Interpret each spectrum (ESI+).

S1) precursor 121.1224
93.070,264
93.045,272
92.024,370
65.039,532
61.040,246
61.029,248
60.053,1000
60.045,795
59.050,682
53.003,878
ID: Unknown. Eluted at 4.7 min.

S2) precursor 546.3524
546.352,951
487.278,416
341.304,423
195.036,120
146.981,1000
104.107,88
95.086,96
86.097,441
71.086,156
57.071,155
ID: C26H54NNaO7P+; most likely C26H54NO7P as [M+Na]+. No structure assigned. Eluted at 4.7 min.
Assigned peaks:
m/z 546.352 C26H54NNaO7P+ precursor
m/z 146.981 C2H5NaO4P+
m/z 104.107 C5H14NO+
m/z 95.086 C7H11+
m/z 86.097 C5H12N+
m/z 71.086 C5H11+
m/z 57.071 C4H9+

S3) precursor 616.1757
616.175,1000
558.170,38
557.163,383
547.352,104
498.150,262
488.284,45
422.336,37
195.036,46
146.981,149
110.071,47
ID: Small ions: 110.071 C5H8N3+. Eluted at 4.7 min.

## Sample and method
Organism or sample type: Homo sapiens
Mass spectrometer: Q-Exactive MS
Study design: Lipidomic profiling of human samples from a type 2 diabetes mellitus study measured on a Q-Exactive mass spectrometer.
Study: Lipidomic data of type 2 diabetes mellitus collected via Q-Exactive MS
